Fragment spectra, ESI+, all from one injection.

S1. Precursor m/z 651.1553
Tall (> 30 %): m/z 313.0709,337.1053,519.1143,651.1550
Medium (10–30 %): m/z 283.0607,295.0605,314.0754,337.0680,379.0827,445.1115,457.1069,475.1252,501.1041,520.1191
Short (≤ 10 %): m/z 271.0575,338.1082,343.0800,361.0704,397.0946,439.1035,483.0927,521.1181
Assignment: [M+H]+ of C29H30O17; probably Vitexin 6''-O-malonyl 2''-O-xyloside, O=C(O)CC(=O)OCC1OC(c2c(O)cc(O)c3c(=O)cc(-c4ccc(O)cc4)oc23)C(OC2OCC(O)C(O)C2O)C(O)C1O or a near isomer. Estimated probability 0.79. RT 236 s.
Peak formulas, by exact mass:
- 283.0607 C16H11O5+
- 295.0605 C17H11O5+
- 313.0709 C17H13O6+
- 337.1053 C20H17O5+
- 343.0800 C18H15O7+
- 361.0704 C21H13O6+
- 379.0827 C21H15O7+
- 439.1035 C23H19O9+
- 445.1115 C22H21O10+
- 475.1252 C23H23O11+
- 483.0927 C24H19O11+
- 501.1041 C24H21O12+
- 519.1143 C24H23O13+
- 651.1550 C29H31O17+ (precursor)

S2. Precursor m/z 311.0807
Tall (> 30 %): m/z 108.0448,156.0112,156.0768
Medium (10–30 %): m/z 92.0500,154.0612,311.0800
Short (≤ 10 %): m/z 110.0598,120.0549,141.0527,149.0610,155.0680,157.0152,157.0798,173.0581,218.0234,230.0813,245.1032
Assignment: [M+H]+ of C12H14N4O4S, probably Sulfadimethoxine, COc1cc(NS(=O)(=O)c2ccc(N)cc2)nc(OC)n1. Estimated probability 0.79. RT 264 s.
Ranked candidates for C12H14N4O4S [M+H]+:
- 0.79 Sulfadimethoxine, COc1cc(NS(=O)(=O)c2ccc(N)cc2)nc(OC)n1
- 0.09 sulphamoprine, COc1cc(OC)nc(NS(=O)(=O)c2ccc(N)cc2)n1
- 0.05 Sulfadoxine, COc1ncnc(NS(=O)(=O)c2ccc(N)cc2)c1OC
- 0.07 not listed
Peak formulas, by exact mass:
- 92.0500 C6H6N+ from *c1ccc(N)cc1
- 108.0448 C6H6NO+
- 154.0612 C6H8N3O2+ from *Nc1cc(OC)nc(OC)n1
- 156.0112 C6H6NO2S+ from *S(=O)(=O)c1ccc(N)cc1
- 156.0768 C6H10N3O2+ from *Nc1cc(OC)nc(OC)n1
- 218.0234 C6H8N3O4S+ from *S(=O)(=O)Nc1cc(OC)nc(OC)n1
- 245.1032 C12H13N4O2+ (H2O2S lost)
- 311.0800 C12H15N4O4S+ (precursor)

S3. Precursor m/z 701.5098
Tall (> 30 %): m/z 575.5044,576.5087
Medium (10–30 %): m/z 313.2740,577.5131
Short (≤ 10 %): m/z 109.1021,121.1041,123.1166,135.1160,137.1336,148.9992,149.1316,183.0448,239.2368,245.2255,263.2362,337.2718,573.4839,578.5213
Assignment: Tentatively 1-palmitoyl-2-linoleoyl-glycero-3-phosphoethanol, CCCCCC=CCC=CCCCCCCCC(=O)OC(COC(=O)CCCCCCCCCCCCCCC)COP(=O)(O)OCC or a related isomer (C39H73O8P, [M+H]+). Estimated probability 0.55. RT 537 s.
Ranked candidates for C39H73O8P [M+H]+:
- 0.55 1-palmitoyl-2-linoleoyl-glycero-3-phosphoethanol, CCCCCC=CCC=CCCCCCCCC(=O)OC(COC(=O)CCCCCCCCCCCCCCC)COP(=O)(O)OCC
- 0.13 CCCCCC=CCC=CCCCCCCCC(=O)OCC(COP(=O)(O)OCC)OC(=O)CCCCCCCCCCCCCCC
- 0.03 CCCCCC=CCC=CCCCCCCCC(=O)OC(COC(=O)C(C)CCCCCCCCCCCCC)COP(=O)(O)OCC
- 0.29 not listed
Peak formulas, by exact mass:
- 109.1021 C8H13+
- 183.0448 C12H7O2+
- 239.2368 C16H31O+
- 263.2362 C18H31O+
- 313.2740 C19H37O3+
- 575.5044 C37H67O4+

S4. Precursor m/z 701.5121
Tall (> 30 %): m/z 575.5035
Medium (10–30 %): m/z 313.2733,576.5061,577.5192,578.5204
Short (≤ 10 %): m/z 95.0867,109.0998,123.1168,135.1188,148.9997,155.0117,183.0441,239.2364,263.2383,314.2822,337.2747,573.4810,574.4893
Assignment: Tentatively 1-palmitoyl-2-linoleoyl-glycero-3-phosphoethanol, CCCCCC=CCC=CCCCCCCCC(=O)OC(COC(=O)CCCCCCCCCCCCCCC)COP(=O)(O)OCC or a related isomer (C39H73O8P, [M+H]+). Class: Glycerophospholipids. Estimated probability 0.55. RT 538 s.
Ranked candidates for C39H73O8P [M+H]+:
- 0.55 1-palmitoyl-2-linoleoyl-glycero-3-phosphoethanol, CCCCCC=CCC=CCCCCCCCC(=O)OC(COC(=O)CCCCCCCCCCCCCCC)COP(=O)(O)OCC
- 0.13 CCCCCC=CCC=CCCCCCCCC(=O)OCC(COP(=O)(O)OCC)OC(=O)CCCCCCCCCCCCCCC
- 0.03 CCCCCC=CCC=CCCCCCCCC(=O)OC(COC(=O)C(C)CCCCCCCCCCCCC)COP(=O)(O)OCC
- 0.29 not listed
Peak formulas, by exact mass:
- 183.0441 C12H7O2+
- 239.2364 C16H31O+
- 263.2383 C18H31O+
- 313.2733 C19H37O3+
- 337.2747 C21H37O3+
- 575.5035 C37H67O4+
- 577.5192 C37H69O4+

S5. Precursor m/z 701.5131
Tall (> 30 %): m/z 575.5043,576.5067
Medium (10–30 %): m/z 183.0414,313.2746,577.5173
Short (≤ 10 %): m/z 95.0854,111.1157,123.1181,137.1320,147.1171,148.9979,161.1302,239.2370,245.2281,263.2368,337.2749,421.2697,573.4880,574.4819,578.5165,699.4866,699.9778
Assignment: Tentatively 1-palmitoyl-2-linoleoyl-glycero-3-phosphoethanol, CCCCCC=CCC=CCCCCCCCC(=O)OC(COC(=O)CCCCCCCCCCCCCCC)COP(=O)(O)OCC or a related isomer (C39H73O8P, [M+H]+). Class: Glycerophospholipids. Estimated probability 0.55. RT 568 s.
Ranked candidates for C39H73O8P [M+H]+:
- 0.55 1-palmitoyl-2-linoleoyl-glycero-3-phosphoethanol, CCCCCC=CCC=CCCCCCCCC(=O)OC(COC(=O)CCCCCCCCCCCCCCC)COP(=O)(O)OCC
- 0.13 CCCCCC=CCC=CCCCCCCCC(=O)OCC(COP(=O)(O)OCC)OC(=O)CCCCCCCCCCCCCCC
- 0.03 CCCCCC=CCC=CCCCCCCCC(=O)OC(COC(=O)C(C)CCCCCCCCCCCCC)COP(=O)(O)OCC
- 0.29 not listed
Peak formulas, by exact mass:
- 95.0854 C7H11+
- 183.0414 C5H12O5P+
- 239.2370 C16H31O+
- 263.2368 C18H31O+
- 313.2746 C19H37O3+
- 337.2749 C21H37O3+
- 573.4880 C37H65O4+
- 575.5043 C37H67O4+
- 577.5173 C37H69O4+

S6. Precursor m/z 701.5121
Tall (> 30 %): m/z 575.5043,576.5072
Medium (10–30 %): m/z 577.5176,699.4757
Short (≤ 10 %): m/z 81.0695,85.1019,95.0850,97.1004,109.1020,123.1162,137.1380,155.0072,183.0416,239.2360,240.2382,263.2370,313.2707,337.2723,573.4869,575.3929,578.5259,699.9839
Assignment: Tentatively 1-palmitoyl-2-linoleoyl-glycero-3-phosphoethanol, CCCCCC=CCC=CCCCCCCCC(=O)OC(COC(=O)CCCCCCCCCCCCCCC)COP(=O)(O)OCC or a related isomer (C39H73O8P, [M+H]+). Estimated probability 0.55. RT 569 s.
Ranked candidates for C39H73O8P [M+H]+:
- 0.55 1-palmitoyl-2-linoleoyl-glycero-3-phosphoethanol, CCCCCC=CCC=CCCCCCCCC(=O)OC(COC(=O)CCCCCCCCCCCCCCC)COP(=O)(O)OCC
- 0.13 CCCCCC=CCC=CCCCCCCCC(=O)OCC(COP(=O)(O)OCC)OC(=O)CCCCCCCCCCCCCCC
- 0.03 CCCCCC=CCC=CCCCCCCCC(=O)OC(COC(=O)C(C)CCCCCCCCCCCCC)COP(=O)(O)OCC
- 0.29 not listed
Peak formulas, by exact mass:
- 183.0416 C5H12O5P+
- 239.2360 C16H31O+
- 263.2370 C18H31O+
- 337.2723 C21H37O3+
- 573.4869 C37H65O4+
- 575.5043 C37H67O4+
- 577.5176 C37H69O4+

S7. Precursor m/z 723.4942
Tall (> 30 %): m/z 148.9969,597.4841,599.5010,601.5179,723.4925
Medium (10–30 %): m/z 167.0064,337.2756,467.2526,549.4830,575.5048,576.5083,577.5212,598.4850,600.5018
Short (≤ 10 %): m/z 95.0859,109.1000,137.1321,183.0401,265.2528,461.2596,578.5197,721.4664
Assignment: Tentatively 1-palmitoyl-2-linoleoyl-glycero-3-phosphoethanol, CCCCCC=CCC=CCCCCCCCC(=O)OC(COC(=O)CCCCCCCCCCCCCCC)COP(=O)(O)OCC or a related isomer (C39H73O8P, [M+Na]+). Another ion of the same compound would help confirm this. Estimated probability 0.61. RT 571 s.
Peak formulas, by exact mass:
- 95.0859 C7H11+
- 137.1321 C10H17+
- 148.9969 C2H7NaO4P+
- 265.2528 C18H33O+
- 337.2756 C21H37O3+
- 467.2526 C23H41NaO6P+
- 577.5212 C37H69O4+
- 599.5010 C37H68NaO4+
- 601.5179 C37H70NaO4+
- 723.4925 C39H73NaO8P+ (precursor)

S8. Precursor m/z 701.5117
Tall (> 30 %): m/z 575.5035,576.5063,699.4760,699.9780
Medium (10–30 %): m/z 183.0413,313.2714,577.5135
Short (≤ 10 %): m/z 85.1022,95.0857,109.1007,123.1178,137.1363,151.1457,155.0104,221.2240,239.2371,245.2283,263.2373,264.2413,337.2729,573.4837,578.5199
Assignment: Tentatively 1-palmitoyl-2-linoleoyl-glycero-3-phosphoethanol, CCCCCC=CCC=CCCCCCCCC(=O)OC(COC(=O)CCCCCCCCCCCCCCC)COP(=O)(O)OCC or a related isomer (C39H73O8P, [M+H]+). Estimated probability 0.64. RT 572 s.
Ranked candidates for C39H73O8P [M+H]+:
- 0.64 1-palmitoyl-2-linoleoyl-glycero-3-phosphoethanol, CCCCCC=CCC=CCCCCCCCC(=O)OC(COC(=O)CCCCCCCCCCCCCCC)COP(=O)(O)OCC
- 0.11 CCCCCC=CCC=CCCCCCCCC(=O)OCC(COP(=O)(O)OCC)OC(=O)CCCCCCCCCCCCCCC
- 0.06 CCCCCC=CCC=CCCCCCCCC(=O)OC(COC(=O)C(C)CCCCCCCCCCCCC)COP(=O)(O)OCC
- 0.04 CCCCCCCC=CCCCCCCCC(=O)OCC(COP(=O)(O)OCC)OC(=O)CCCCCCCC=CCCCCCCC
- 0.04 CCCCCC=CCCCCCCCC(=O)OCC(COP(=O)(O)OCC)OC(=O)CCCCCCCC=CCCCCCCCCC
- 0.11 not listed
Peak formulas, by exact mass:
- 109.1007 C8H13+
- 123.1178 C9H15+
- 183.0413 C5H12O5P+
- 239.2371 C16H31O+
- 263.2373 C18H31O+
- 337.2729 C21H37O3+
- 575.5035 C37H67O4+

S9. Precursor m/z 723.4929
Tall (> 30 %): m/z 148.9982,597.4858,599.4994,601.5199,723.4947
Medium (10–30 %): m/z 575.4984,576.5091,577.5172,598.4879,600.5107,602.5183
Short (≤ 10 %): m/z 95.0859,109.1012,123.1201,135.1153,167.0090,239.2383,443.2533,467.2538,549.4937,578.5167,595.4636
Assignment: Tentatively 1-palmitoyl-2-linoleoyl-glycero-3-phosphoethanol, CCCCCC=CCC=CCCCCCCCC(=O)OC(COC(=O)CCCCCCCCCCCCCCC)COP(=O)(O)OCC or a related isomer (C39H73O8P, [M+Na]+). Class: Glycerophospholipids. Another ion of the same compound would help confirm this. Estimated probability 0.61. RT 573 s.
Peak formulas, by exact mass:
- 95.0859 C7H11+
- 109.1012 C8H13+
- 148.9982 C2H7NaO4P+
- 167.0090 C2H9NaO5P+
- 239.2383 C16H31O+
- 467.2538 C23H41NaO6P+
- 599.4994 C37H68NaO4+
- 601.5199 C37H70NaO4+
- 723.4947 C39H73NaO8P+ (precursor)

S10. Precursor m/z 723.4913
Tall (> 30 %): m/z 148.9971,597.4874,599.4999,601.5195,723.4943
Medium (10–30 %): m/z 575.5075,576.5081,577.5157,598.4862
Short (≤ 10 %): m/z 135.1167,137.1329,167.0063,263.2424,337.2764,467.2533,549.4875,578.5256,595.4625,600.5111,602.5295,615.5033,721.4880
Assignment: Ion formula probably C39H73NaO8P+. Another ion of the same compound would help confirm this. Estimated probability 0.72. RT 577 s.
Peak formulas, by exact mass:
- 135.1167 C10H15+
- 137.1329 C10H17+
- 148.9971 C2H7NaO4P+
- 467.2533 C23H41NaO6P+
- 577.5157 C35H70NaO4+
- 599.4999 C37H68NaO4+
- 601.5195 C37H70NaO4+

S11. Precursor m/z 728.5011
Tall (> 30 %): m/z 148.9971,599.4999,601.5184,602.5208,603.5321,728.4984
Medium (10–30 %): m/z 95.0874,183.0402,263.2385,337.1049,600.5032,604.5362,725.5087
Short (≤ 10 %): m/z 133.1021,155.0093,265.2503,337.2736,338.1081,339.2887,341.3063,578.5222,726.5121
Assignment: By mass alone: 133.1021 C10H13+. Formula: undetermined. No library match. RT 586 s.

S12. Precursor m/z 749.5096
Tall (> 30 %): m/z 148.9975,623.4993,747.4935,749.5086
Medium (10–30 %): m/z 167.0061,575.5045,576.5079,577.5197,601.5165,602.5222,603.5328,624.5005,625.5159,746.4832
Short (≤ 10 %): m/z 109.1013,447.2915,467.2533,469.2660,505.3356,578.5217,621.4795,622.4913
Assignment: Likely formula C41H75O8P ([M+Na]+, ion C41H75NaO8P+). Estimated probability 0.94. RT 594 s.
Ranked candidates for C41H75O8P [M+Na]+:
- 0.30 CCCCCC=CCC=CCCCCCCCC(=O)OC(COC(=O)CCCCCCCC=CCCCCCCCC)COP(=O)(O)OCC
- 0.08 CCC=CCC=CCC=CCCCCCCCCCC(=O)OC(COC(=O)CCCCCCCCCCCCCCC)COP(=O)(O)OCC
- 0.04 CCCC=CCC=CCCCCCCCC(=O)OC(COC(=O)CCCCCCCCCC=CCCCCCCCC)COP(=O)(O)OCC
- 0.58 not listed
Peak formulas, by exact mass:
- 109.1013 C8H13+
- 148.9975 C2H7NaO4P+
- 625.5159 C39H70NaO4+
- 749.5086 C41H75NaO8P+ (precursor)

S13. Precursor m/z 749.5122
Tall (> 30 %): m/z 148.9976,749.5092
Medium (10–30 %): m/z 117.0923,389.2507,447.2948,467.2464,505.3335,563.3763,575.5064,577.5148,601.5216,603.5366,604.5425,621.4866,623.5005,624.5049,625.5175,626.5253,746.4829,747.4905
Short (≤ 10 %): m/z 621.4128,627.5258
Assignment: Ion formula probably C41H75NaO8P+. Estimated probability 0.58. RT 597 s.
Ranked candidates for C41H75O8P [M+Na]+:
- 0.23 CCCCCC=CCC=CCC=CCCCCCCC(=O)OC(COC(=O)CCCCCCCCCCCCCCC)COP(=O)(O)OCC
- 0.13 CCCCCC=CCC=CCCCCCCCC(=O)OC(COC(=O)CCCCCCCC=CCCCCCCCC)COP(=O)(O)OCC
- 0.04 CCCCCC=CCC=CCC=CCCCCCCCCC(=O)OC(COC(=O)CCCCCCCCCCCCC)COP(=O)(O)OCC
- 0.03 CCC=CCC=CCC=CCCCCCCCCCC(=O)OC(COC(=O)CCCCCCCCCCCCCCC)COP(=O)(O)OCC
- 0.57 not listed
Peak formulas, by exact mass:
- 148.9976 C2H7NaO4P+
- 575.5064 C37H67O4+
- 577.5148 C35H70NaO4+
- 601.5216 C39H69O4+
- 603.5366 C39H71O4+
- 625.5175 C39H70NaO4+
- 626.5253 C39H71NaO4+•
- 749.5092 C41H75NaO8P+ (precursor)

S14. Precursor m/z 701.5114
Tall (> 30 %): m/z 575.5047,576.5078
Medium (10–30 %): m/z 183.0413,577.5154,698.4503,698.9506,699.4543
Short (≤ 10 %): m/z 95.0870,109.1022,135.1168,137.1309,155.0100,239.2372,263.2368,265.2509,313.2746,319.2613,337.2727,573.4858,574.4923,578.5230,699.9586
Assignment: Likely formula C39H73O8P ([M+H]+, ion C39H74O8P+). RT 599 s.

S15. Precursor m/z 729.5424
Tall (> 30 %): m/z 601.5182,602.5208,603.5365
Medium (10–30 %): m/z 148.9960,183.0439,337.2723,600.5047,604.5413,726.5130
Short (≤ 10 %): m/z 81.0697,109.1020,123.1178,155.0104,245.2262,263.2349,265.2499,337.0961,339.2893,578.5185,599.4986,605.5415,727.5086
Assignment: Tentatively CCCCCC=CCC=CCCCCCCCC(=O)OC(COC(=O)CCCCCCCCCCCCCCCCC)COP(=O)(O)OCC or a related isomer (C41H77O8P, [M+H]+). Estimated probability 0.62. RT 599 s.
Ranked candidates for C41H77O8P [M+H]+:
- 0.62 CCCCCC=CCC=CCCCCCCCC(=O)OC(COC(=O)CCCCCCCCCCCCCCCCC)COP(=O)(O)OCC
- 0.38 not listed
Peak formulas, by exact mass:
- 81.0697 C6H9+
- 109.1020 C8H13+
- 123.1178 C9H15+
- 155.0104 C3H8O5P+
- 183.0439 C12H7O2+
- 245.2262 C18H29+
- 337.2723 C21H37O3+
- 339.2893 C21H39O3+
- 601.5182 C39H69O4+
- 603.5365 C39H71O4+

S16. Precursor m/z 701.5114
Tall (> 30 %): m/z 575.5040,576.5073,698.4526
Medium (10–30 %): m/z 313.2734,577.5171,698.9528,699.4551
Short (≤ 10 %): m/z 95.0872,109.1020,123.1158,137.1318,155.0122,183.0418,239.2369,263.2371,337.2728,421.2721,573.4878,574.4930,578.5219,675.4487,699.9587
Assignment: Likely formula C39H73O8P ([M+H]+, ion C39H74O8P+). Class: Glycerophospholipids. Estimated probability 0.89. RT 601 s.
Ranked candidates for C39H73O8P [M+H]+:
- 0.30 1-palmitoyl-2-linoleoyl-glycero-3-phosphoethanol, CCCCCC=CCC=CCCCCCCCC(=O)OC(COC(=O)CCCCCCCCCCCCCCC)COP(=O)(O)OCC
- 0.11 CCCCCC=CCC=CCCCCCCCC(=O)OCC(COP(=O)(O)OCC)OC(=O)CCCCCCCCCCCCCCC
- 0.04 CCCCCC=CCC=CCCCCCCCC(=O)OC(COC(=O)C(C)CCCCCCCCCCCCC)COP(=O)(O)OCC
- 0.55 not listed
Peak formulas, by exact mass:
- 109.1020 C8H13+
- 183.0418 C5H12O5P+
- 239.2369 C16H31O+
- 263.2371 C18H31O+
- 313.2734 C19H37O3+
- 337.2728 C21H37O3+
- 573.4878 C37H65O4+
- 575.5040 C37H67O4+
- 577.5171 C37H69O4+

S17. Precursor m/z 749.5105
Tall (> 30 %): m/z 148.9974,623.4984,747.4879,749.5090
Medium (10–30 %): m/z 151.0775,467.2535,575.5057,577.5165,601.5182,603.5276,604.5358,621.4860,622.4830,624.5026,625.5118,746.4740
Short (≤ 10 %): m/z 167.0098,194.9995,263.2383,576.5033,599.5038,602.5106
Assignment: Likely formula C41H75O8P ([M+Na]+, ion C41H75NaO8P+). Class: Glycerophospholipids. Estimated probability 0.94. RT 603 s.
Ranked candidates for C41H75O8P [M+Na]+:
- 0.30 CCCCCC=CCC=CCCCCCCCC(=O)OC(COC(=O)CCCCCCCC=CCCCCCCCC)COP(=O)(O)OCC
- 0.08 CCC=CCC=CCC=CCCCCCCCCCC(=O)OC(COC(=O)CCCCCCCCCCCCCCC)COP(=O)(O)OCC
- 0.04 CCCC=CCC=CCCCCCCCC(=O)OC(COC(=O)CCCCCCCCCC=CCCCCCCCC)COP(=O)(O)OCC
- 0.58 not listed
Peak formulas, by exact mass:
- 148.9974 C2H7NaO4P+
- 263.2383 C18H31O+
- 575.5057 C37H67O4+
- 749.5090 C41H75NaO8P+ (precursor)

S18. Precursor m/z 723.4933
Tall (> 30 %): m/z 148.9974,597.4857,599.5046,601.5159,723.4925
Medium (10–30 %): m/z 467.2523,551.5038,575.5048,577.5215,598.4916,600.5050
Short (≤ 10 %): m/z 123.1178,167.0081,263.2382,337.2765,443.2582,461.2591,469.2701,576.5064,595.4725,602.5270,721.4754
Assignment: Tentatively CCCCCC=CCC=CCCCCCCCC(=O)OCC(COP(=O)(O)OCC)OC(=O)CCCCCCCCCCCCCCC or a related isomer (C39H73O8P, [M+Na]+). Class: Glycerophospholipids. Another ion of the same compound would help confirm this. Estimated probability 0.51. RT 604 s.
Peak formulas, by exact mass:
- 123.1178 C9H15+
- 148.9974 C2H7NaO4P+
- 167.0081 C2H9NaO5P+
- 263.2382 C18H31O+
- 443.2582 C23H40O6P+
- 467.2523 C23H41NaO6P+
- 577.5215 C37H69O4+
- 599.5046 C37H68NaO4+
- 601.5159 C37H70NaO4+
- 723.4925 C39H73NaO8P+ (precursor)

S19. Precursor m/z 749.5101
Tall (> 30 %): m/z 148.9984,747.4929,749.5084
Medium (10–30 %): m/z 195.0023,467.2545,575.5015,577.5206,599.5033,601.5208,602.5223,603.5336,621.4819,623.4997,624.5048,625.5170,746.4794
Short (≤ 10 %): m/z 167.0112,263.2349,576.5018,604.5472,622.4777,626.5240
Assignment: Likely formula C41H75O8P ([M+Na]+, ion C41H75NaO8P+). Class: Glycerophospholipids. Estimated probability 0.94. RT 604 s.
Ranked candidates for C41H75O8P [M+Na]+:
- 0.30 CCCCCC=CCC=CCCCCCCCC(=O)OC(COC(=O)CCCCCCCC=CCCCCCCCC)COP(=O)(O)OCC
- 0.08 CCC=CCC=CCC=CCCCCCCCCCC(=O)OC(COC(=O)CCCCCCCCCCCCCCC)COP(=O)(O)OCC
- 0.04 CCCC=CCC=CCCCCCCCC(=O)OC(COC(=O)CCCCCCCCCC=CCCCCCCCC)COP(=O)(O)OCC
- 0.58 not listed
Peak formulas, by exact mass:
- 148.9984 C2H7NaO4P+
- 195.0023 C3H9NaO6P+
- 263.2349 C16H32NaO+
- 577.5206 C37H69O4+
- 601.5208 C39H69O4+
- 625.5170 C39H70NaO4+
- 749.5084 C41H75NaO8P+ (precursor)

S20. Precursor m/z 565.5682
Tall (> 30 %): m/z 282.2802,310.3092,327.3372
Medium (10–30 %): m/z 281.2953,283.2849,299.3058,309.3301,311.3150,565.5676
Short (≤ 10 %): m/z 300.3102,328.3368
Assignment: Tentatively N-[2-(hexadecanoylamino)ethyl]octadecanamide, CCCCCCCCCCCCCCCCCC(=O)NCCNC(=O)CCCCCCCCCCCCCCC or a related isomer (C36H72N2O2, [M+H]+). Class: Fatty Acyls. Estimated probability 0.52. RT 604 s.
Ranked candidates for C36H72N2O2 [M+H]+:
- 0.43 N-[2-(hexadecanoylamino)ethyl]octadecanamide, CCCCCCCCCCCCCCCCCC(=O)NCCNC(=O)CCCCCCCCCCCCCCC
- 0.57 not listed
Peak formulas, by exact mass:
- 281.2953 C18H37N2+
- 282.2802 C18H36NO+
- 299.3058 C18H39N2O+
- 310.3092 C20H40NO+
- 327.3372 C20H43N2O+
- 565.5676 C36H73N2O2+ (precursor)

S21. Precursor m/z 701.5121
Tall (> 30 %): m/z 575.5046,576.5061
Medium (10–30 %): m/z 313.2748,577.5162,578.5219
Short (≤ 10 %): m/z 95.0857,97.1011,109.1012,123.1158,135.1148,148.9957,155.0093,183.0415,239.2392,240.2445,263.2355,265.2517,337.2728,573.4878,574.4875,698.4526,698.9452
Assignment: Tentatively 1-palmitoyl-2-linoleoyl-glycero-3-phosphoethanol, CCCCCC=CCC=CCCCCCCCC(=O)OC(COC(=O)CCCCCCCCCCCCCCC)COP(=O)(O)OCC or a related isomer (C39H73O8P, [M+H]+). Class: Glycerophospholipids. Estimated probability 0.55. RT 630 s.
Ranked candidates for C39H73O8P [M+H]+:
- 0.55 1-palmitoyl-2-linoleoyl-glycero-3-phosphoethanol, CCCCCC=CCC=CCCCCCCCC(=O)OC(COC(=O)CCCCCCCCCCCCCCC)COP(=O)(O)OCC
- 0.13 CCCCCC=CCC=CCCCCCCCC(=O)OCC(COP(=O)(O)OCC)OC(=O)CCCCCCCCCCCCCCC
- 0.03 CCCCCC=CCC=CCCCCCCCC(=O)OC(COC(=O)C(C)CCCCCCCCCCCCC)COP(=O)(O)OCC
- 0.29 not listed
Peak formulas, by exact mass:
- 95.0857 C7H11+
- 109.1012 C8H13+
- 183.0415 C5H12O5P+
- 263.2355 C18H31O+
- 313.2748 C19H37O3+
- 337.2728 C21H37O3+
- 573.4878 C37H65O4+
- 575.5046 C37H67O4+
- 577.5162 C37H69O4+

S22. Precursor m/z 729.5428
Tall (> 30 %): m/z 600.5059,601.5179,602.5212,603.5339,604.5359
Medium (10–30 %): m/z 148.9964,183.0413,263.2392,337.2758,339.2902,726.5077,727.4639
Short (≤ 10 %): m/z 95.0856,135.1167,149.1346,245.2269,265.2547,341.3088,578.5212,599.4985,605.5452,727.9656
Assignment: Likely formula C41H77O8P ([M+H]+, ion C41H78O8P+). Class: Glycerophospholipids. Estimated probability 0.88. RT 630 s.
Ranked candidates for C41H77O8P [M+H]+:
- 0.30 CCCCCCCCC=CCCCCCCCC(=O)OCC(COP(=O)(O)OCC)OC(=O)CCCCCCCC=CCCCCCCCC
- 0.07 CCCCCCCCC=CCCCCCCCC(=O)OCC(COP(=O)(OC)OC)OC(=O)CCCCCCCC=CCCCCCCCC
- 0.05 CCCCCCCC=CCCCCCCCC(=O)OCC(COP(=O)(O)OCC)OC(=O)CCCCCCCC=CCCCCCCCCC
- 0.58 not listed
Peak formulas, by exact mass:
- 95.0856 C7H11+
- 135.1167 C10H15+
- 183.0413 C5H12O5P+
- 245.2269 C18H29+
- 337.2758 C21H37O3+
- 339.2902 C21H39O3+
- 601.5179 C39H69O4+
- 603.5339 C39H71O4+

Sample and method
Mass spectrometer: maXis
Method: solvent blank
Run type: blank
Dataset: GFOP - Food - Plate2 fruit vegetable
Tags: Global FoodOmics, GFOP, Food, fruit, vegetable, microbiome
